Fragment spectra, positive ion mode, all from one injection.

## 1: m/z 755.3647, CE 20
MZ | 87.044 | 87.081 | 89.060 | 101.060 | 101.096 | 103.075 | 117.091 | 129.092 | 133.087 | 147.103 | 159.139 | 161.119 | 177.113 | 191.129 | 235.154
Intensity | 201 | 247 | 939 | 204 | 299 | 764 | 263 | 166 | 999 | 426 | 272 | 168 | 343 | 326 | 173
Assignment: Formula candidates: C41H55O13+ (100% of fragment height). Small ions: 89.060 C4H9O2+, 87.044 C4H7O2+. Possible markers: 89.060 (polyethylene glycol unit). The spectrum may be mixed. Retention time: 217 s.

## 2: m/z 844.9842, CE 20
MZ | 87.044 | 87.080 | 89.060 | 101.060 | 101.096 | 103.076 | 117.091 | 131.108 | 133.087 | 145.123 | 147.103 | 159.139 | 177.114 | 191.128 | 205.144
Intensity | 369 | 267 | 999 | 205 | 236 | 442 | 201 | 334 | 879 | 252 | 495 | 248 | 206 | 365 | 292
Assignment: Small ions: 89.060 C4H9O2+, 87.044 C4H7O2+. Possible markers: 89.060 (polyethylene glycol unit). The spectrum may be mixed. Retention time: 219 s.

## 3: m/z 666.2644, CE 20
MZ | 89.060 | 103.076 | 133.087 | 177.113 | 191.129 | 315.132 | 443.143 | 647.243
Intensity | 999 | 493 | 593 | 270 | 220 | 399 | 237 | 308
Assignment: Formula candidates: C28H44NO17+ (100% of fragment height). Small ions: 89.060 C4H9O2+. Possible markers: 89.060 (polyethylene glycol unit). The spectrum may be mixed. Retention time: 220 s.

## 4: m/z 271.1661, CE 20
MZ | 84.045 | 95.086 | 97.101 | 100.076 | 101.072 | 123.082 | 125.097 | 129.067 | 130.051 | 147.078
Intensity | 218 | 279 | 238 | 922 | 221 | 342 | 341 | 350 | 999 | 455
label | C4H6NO+ (loss of C9H17NO3) | C7H11+ (loss of C6H12N2O4) | C7H13+ (loss of C6H10N2O4) | C5H10NO+ (loss of C8H13NO3) | C4H9N2O+ (loss of C9H14O3) | C8H11O+ (loss of C5H12N2O3) | C8H13O+ (loss of C5H10N2O3) | C5H9N2O2+ (loss of C8H14O2) | C5H8NO3+ (loss of C8H15NO) | C5H11N2O3+ (loss of C8H12O)
Assignment: A weak lead: FA 8:1 amide of glutamine, C13H22N2O4, [M+H]+. (p = 0.63). Retention time: 220 s.

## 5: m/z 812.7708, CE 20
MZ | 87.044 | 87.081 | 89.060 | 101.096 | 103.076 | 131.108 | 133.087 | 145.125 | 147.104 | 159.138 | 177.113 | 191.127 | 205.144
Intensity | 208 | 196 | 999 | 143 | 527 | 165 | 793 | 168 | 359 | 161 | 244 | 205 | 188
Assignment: Small ions: 89.060 C4H9O2+, 87.044 C4H7O2+. Possible markers: 89.060 (polyethylene glycol unit). The spectrum may be mixed. Retention time: 221 s.

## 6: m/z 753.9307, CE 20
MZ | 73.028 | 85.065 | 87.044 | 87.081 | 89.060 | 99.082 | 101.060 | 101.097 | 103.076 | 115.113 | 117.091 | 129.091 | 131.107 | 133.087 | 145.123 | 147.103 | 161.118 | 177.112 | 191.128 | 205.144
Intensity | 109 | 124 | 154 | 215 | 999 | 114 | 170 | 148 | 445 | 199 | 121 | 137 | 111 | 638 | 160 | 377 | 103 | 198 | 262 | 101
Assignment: Small ions: 89.060 C4H9O2+, 87.044 C4H7O2+, 73.028 C3H5O2+. Possible markers: 89.060 (polyethylene glycol unit). The spectrum may be mixed. Retention time: 222 s.

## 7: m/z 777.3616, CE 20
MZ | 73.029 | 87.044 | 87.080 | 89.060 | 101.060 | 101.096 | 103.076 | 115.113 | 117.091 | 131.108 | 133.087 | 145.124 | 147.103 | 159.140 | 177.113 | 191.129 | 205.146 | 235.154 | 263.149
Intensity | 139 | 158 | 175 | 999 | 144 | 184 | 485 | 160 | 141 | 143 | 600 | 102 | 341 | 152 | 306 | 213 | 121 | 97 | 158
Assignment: Small ions: 89.060 C4H9O2+, 87.044 C4H7O2+, 73.029 C3H5O2+. Possible markers: 89.060 (polyethylene glycol unit). Retention time: 222 s.

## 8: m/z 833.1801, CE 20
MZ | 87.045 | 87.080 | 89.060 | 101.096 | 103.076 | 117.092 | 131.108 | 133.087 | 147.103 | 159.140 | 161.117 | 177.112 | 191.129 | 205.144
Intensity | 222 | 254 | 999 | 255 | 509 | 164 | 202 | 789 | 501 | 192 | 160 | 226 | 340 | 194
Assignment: Small ions: 89.060 C4H9O2+, 87.045 C4H7O2+. Possible markers: 89.060 (polyethylene glycol unit). The spectrum may be mixed. Retention time: 222 s.

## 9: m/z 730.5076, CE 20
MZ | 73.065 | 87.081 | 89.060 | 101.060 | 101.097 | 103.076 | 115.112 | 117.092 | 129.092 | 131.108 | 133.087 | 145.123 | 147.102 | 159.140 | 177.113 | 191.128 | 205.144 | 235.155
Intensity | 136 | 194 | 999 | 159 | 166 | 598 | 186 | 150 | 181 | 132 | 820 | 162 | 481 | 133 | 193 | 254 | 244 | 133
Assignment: Formula candidates: C39H73NO9P+ (100% of fragment height); C39H72NO11+ (100% of fragment height). Small ions: 89.060 C4H9O2+. Possible markers: 89.060 (polyethylene glycol unit). The spectrum may be mixed. Retention time: 223 s.

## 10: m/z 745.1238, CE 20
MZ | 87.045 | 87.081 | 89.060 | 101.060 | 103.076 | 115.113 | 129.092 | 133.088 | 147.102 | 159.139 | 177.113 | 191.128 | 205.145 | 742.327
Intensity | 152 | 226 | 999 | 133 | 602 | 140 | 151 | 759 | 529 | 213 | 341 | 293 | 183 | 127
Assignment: Formula candidates: C33H29O20+ (95% of fragment height). Small ions: 89.060 C4H9O2+, 87.045 C4H7O2+. Possible markers: 89.060 (polyethylene glycol unit). The spectrum may be mixed. Retention time: 223 s.

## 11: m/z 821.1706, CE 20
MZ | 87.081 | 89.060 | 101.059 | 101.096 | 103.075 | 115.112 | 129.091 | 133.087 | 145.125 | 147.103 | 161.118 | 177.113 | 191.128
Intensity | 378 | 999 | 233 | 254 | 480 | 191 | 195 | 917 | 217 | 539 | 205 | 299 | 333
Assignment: Small ions: 145.125 C8H17O2+, 89.060 C4H9O2+. Possible markers: 89.060 (polyethylene glycol unit). The spectrum may be mixed. Retention time: 224 s.

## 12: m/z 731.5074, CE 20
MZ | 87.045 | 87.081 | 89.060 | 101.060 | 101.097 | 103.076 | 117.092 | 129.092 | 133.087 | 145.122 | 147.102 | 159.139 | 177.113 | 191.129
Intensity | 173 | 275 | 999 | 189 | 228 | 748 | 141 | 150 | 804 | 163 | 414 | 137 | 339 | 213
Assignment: Formula candidates: C43H71O9+ (100% of fragment height). Small ions: 89.060 C4H9O2+, 87.045 C4H7O2+. Possible markers: 89.060 (polyethylene glycol unit). The spectrum may be mixed. Retention time: 224 s.

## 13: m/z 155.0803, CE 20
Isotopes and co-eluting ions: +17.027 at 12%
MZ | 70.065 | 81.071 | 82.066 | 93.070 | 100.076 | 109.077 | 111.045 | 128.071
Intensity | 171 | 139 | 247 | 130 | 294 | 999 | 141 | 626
label | C4H8N+ (loss of C3H3NO2) | C6H9+ (loss of CH2N2O2) | C5H8N+ (loss of C2H3NO2) | - | C5H10NO+ (loss of C2HNO) | C6H9N2+ (loss of CH2O2) | C6H7O2+ (loss of CH4N2) | C6H10NO2+ (loss of HCN)
Assignment: Tentatively 1-(cyanomethyl)pyrrolidine-2-carboxylic acid, N#CCN1CCCC1C(=O)O (C7H10N2O2, [M+H]+). Class: Carboxylic acids and derivatives. This scan alone may not settle the call. (p = 0.65). Retention time: 224 s.
Ranked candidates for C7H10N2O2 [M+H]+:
1-(cyanomethyl)pyrrolidine-2-carboxylic acid, N#CCN1CCCC1C(=O)O 65%
other 35%

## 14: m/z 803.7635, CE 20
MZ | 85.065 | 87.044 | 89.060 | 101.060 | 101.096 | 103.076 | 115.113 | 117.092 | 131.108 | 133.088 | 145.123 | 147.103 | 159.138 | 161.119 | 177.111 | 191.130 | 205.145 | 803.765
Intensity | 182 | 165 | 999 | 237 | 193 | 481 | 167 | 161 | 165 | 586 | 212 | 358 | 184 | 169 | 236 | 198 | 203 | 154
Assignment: Small ions: 89.060 C4H9O2+, 87.044 C4H7O2+. Possible markers: 89.060 (polyethylene glycol unit). The spectrum may be mixed. Retention time: 225 s.

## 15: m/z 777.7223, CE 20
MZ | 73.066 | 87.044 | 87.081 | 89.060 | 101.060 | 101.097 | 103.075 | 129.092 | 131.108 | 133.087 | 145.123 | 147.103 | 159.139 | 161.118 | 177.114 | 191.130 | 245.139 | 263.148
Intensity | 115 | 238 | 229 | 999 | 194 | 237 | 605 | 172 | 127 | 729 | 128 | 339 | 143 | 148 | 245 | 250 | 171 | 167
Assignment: Small ions: 89.060 C4H9O2+, 87.044 C4H7O2+. Possible markers: 89.060 (polyethylene glycol unit). The spectrum may be mixed. Retention time: 226 s.

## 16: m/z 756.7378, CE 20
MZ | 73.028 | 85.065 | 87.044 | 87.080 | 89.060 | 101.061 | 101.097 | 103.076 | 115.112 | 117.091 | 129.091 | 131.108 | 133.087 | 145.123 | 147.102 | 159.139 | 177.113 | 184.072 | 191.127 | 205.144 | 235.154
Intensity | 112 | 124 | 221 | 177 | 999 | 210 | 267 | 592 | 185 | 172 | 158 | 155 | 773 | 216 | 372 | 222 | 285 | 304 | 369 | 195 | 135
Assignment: Small ions: 89.060 C4H9O2+, 87.044 C4H7O2+, 73.028 C3H5O2+. Possible markers: 89.060 (polyethylene glycol unit). The spectrum may be mixed. Retention time: 227 s.

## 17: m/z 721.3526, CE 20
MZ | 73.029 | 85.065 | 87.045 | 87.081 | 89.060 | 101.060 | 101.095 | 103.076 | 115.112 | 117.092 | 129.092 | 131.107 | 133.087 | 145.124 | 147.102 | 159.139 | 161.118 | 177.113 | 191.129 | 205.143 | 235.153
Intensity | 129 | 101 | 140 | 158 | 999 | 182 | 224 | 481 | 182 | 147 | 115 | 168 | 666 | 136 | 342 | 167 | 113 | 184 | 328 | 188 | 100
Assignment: Formula candidates: C30H57O19+ (100% of fragment height). Small ions: 89.060 C4H9O2+, 87.045 C4H7O2+, 73.029 C3H5O2+. Possible markers: 89.060 (polyethylene glycol unit). The spectrum may be mixed. Retention time: 227 s.

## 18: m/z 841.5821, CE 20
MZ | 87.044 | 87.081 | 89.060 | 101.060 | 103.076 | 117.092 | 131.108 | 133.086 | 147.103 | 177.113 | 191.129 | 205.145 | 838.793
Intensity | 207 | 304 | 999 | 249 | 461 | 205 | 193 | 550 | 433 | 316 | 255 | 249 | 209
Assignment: Small ions: 89.060 C4H9O2+, 87.044 C4H7O2+. Possible markers: 89.060 (polyethylene glycol unit). The spectrum may be mixed. Retention time: 228 s.

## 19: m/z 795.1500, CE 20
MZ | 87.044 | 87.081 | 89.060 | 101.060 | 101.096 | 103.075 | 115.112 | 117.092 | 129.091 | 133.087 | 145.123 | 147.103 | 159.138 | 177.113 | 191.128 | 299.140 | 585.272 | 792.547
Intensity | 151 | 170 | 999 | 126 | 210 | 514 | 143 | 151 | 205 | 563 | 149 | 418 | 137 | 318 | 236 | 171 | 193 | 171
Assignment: Small ions: 89.060 C4H9O2+, 87.044 C4H7O2+. Possible markers: 89.060 (polyethylene glycol unit). The spectrum may be mixed. Retention time: 228 s.

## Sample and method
Source: Homo sapiens
Mass spectrometer: Bruker Impact II QqTOF
Clinical group: compensated NAFLD-related cirrhosis
Material: serum
Method: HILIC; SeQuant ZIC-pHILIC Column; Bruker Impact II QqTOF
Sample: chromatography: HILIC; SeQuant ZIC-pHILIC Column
Project: Cirrhosis-related metabolomics study
